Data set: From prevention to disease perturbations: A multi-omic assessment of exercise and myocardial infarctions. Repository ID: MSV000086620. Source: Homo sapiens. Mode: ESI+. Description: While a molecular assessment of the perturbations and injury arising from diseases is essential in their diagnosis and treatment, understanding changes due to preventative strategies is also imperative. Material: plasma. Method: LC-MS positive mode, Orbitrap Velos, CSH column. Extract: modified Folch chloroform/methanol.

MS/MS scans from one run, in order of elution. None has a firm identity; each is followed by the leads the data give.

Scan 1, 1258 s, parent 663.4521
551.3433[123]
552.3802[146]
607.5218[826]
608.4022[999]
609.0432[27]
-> The ion is C42H64O4P+. A better scan would help confirm this. Some main peaks are unassigned, so the spectrum may be mixed.

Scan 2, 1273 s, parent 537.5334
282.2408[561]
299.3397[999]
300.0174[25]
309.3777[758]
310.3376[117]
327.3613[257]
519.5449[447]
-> The ion is C34H69N2O2+. A better scan would help confirm this.

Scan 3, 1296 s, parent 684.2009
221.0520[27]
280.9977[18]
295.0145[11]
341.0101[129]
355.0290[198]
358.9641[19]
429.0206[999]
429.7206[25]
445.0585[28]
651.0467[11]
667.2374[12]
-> Reads as siloxane background ion. A better scan would help confirm this. Estimated probability 0.93.

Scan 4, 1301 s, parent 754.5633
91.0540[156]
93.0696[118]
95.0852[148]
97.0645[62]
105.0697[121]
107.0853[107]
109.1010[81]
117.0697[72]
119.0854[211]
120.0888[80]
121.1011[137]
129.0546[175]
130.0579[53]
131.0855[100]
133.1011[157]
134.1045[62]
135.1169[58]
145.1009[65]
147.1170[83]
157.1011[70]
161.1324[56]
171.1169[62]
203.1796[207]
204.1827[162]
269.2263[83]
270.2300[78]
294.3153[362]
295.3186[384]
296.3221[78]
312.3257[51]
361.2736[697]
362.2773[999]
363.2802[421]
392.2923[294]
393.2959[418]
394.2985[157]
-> Low-mass fragments fit 171.1169 C13H15+, 161.1324 C12H17+, 157.1011 C12H13+, 147.1170 C11H15+, 145.1009 C11H13+, 135.1169 C10H15+, 133.1011 C10H13+, 131.0855 C10H11+, 129.0546 C6H9O3+, 121.1011 C9H13+, 119.0854 C9H11+, 117.0697 C9H9+, 109.1010 C8H13+, 107.0853 C8H11+, 105.0697 C8H9+, 97.0645 C6H9O+, 95.0852 C7H11+, 93.0696 C7H9+, 91.0540 C7H7+.

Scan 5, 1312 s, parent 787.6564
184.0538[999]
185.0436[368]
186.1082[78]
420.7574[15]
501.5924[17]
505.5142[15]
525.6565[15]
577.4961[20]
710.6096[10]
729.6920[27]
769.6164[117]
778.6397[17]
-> Tentative composition C45H90N2O6P+. What was isolated is the M+2 isotope of that ion.

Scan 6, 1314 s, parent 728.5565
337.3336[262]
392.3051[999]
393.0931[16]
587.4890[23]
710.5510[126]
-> Tentative composition C41H79NO7P+. A better scan would help confirm this. Estimated probability 0.71.

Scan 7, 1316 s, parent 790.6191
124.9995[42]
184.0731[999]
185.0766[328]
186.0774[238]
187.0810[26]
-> Probably PC 36:1, C44H86NO8P, as [M+H]+. What was isolated is the M+2 isotope of that ion. Estimated probability 0.75.

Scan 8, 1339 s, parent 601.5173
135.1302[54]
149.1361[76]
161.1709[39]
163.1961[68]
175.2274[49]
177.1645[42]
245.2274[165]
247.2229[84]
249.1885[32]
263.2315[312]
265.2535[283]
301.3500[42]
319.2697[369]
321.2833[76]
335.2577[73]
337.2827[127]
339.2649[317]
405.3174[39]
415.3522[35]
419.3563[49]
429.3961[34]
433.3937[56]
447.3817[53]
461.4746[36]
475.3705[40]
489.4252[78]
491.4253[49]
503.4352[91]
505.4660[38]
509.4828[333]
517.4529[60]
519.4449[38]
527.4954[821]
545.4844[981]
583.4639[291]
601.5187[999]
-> Tentative composition C39H69O4+. Some main peaks are unassigned, so the spectrum may be mixed.

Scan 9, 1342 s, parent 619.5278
95.0852[194] C7H11+
97.1009[131] C7H13+
107.0854[52] C8H11+
109.1010[170] C8H13+
111.1167[77] C8H15+
119.0854[41] C9H11+
121.1010[121] C9H13+
123.1168[115] C9H15+
133.1012[65] C10H13+
135.1169[122] C10H15+
137.1324[79] C10H17+
147.1168[67] C11H15+
149.1324[84] C11H17+
151.1479[46] C11H19+
161.1325[66] C12H17+
163.1480[63] C12H19+
165.1638[44] C12H21+
175.1480[54] C13H19+
177.1640[37] C13H21+
189.1636[43] C14H21+
245.2264[46] C18H29+
263.2367[87] C18H31O+
265.2524[38] C18H33O+
277.2523[44] C19H33O+
291.2682[50] C20H35O+
305.2843[36] C21H37O+
307.2632[41] C20H35O2+
337.2738[77] C21H37O3+
339.2889[62] C21H39O3+
447.4205[39] C30H55O2+
509.4712[86] C36H61O+
527.4824[582] C36H63O2+ (loss of C3H8O3)
545.4929[598] C36H65O3+ (loss of C3H6O2)
583.5089[44] C39H67O3+ (loss of 2 H2O)
601.5189[441] C39H69O4+ (loss of H2O)
619.5289[999] C39H71O5+ (precursor)
-> C39H71O5+; most likely C39H70O5 as [M+H]+. No structure assigned. Estimated probability 0.85.

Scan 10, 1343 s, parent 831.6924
124.9999[43] C2H6O4P+
184.0734[999] C5H15NO4P+
185.0770[55]
-> C47H96N2O7P+; most likely C47H95N2O7P as [M+H]+. No structure assigned. Estimated probability 0.85.

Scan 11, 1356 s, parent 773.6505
184.0161[999] C7H7NO3P+
185.0302[127]
755.6385[15]
756.6603[165]
-> Tentative composition C44H90N2O6P+. A better scan would help confirm this. Estimated probability 0.70.

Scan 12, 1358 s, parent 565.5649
281.2956[270] C18H37N2+
282.2793[999] C18H36NO+
283.2824[144]
299.3060[461] C18H39N2O+
300.3094[65]
309.3268[269] C20H41N2+
310.3102[964] C20H40NO+
310.3448[15]
311.3139[163]
327.3370[453] C20H43N2O+
328.3405[82]
547.5576[11]
565.5676[42] C36H73N2O2+ (precursor)
-> Likely N-[2-(hexadecanoylamino)ethyl]octadecanamide, CCCCCCCCCCCCCCCCCC(=O)NCCNC(=O)CCCCCCCCCCCCCCC or a close isomer (C36H72N2O2, [M+H]+). Class: Fatty Acyls. Estimated probability 0.73.
Possible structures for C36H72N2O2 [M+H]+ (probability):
  N-[2-(hexadecanoylamino)ethyl]octadecanamide, CCCCCCCCCCCCCCCCCC(=O)NCCNC(=O)CCCCCCCCCCCCCCC 73%
  other 27%

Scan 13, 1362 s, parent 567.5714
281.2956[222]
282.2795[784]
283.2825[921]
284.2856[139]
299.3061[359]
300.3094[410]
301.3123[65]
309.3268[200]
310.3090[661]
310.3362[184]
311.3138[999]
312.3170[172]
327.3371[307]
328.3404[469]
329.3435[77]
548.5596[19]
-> The ion is C36H73N2O2+. What was isolated is the M+2 isotope of that ion.

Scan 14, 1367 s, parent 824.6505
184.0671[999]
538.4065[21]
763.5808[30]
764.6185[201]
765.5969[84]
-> Tentative composition C48H91NO7P+. Some main peaks are unassigned, so the spectrum may be mixed.

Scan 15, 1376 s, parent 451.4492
95.0852[248] C7H11+
97.1008[175] C7H13+
103.0751[53] C5H11O2+
109.1010[182] C8H13+
111.1166[110] C8H15+
115.0752[24]
121.1010[43] C9H13+
123.1167[124] C9H15+
125.0960[50] C8H13O+
125.1323[42] C9H17+
135.1168[65] C10H15+
137.1324[60] C10H17+
139.1116[66] C9H15O+
149.1324[61] C11H17+
151.1480[28]
153.1273[58] C10H17O+
163.1481[48] C12H19+
167.1429[47] C11H19O+
177.1638[34] C13H21+
181.1585[36] C12H21O+
191.1791[27]
195.1743[31]
201.1849[29]
215.2006[27]
229.2159[30]
243.2318[29]
257.2478[28]
271.2628[29]
285.2789[27]
299.2942[23]
361.3824[26]
377.3780[40] C26H49O+ (loss of C4H10O)
379.3933[37] C26H51O+ (loss of C4H8O)
397.4036[765] C26H53O2+ (loss of C4H6)
398.4071[158]
451.4508[999] C30H59O2+ (precursor)
-> Tentative composition C30H59O2+. This ion alone may not settle the call. Estimated probability 0.54.

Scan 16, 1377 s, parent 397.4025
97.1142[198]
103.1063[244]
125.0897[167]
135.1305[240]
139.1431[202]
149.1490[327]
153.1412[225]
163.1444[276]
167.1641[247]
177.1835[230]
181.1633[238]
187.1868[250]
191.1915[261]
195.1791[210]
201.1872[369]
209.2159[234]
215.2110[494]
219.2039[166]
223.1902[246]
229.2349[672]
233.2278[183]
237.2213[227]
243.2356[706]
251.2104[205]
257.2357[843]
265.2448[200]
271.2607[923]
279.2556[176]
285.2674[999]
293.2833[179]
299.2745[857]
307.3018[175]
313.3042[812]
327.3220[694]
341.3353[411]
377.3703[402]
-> Tentative composition C26H53O2+. A better scan would help confirm this. Some main peaks are unassigned, so the spectrum may be mixed.
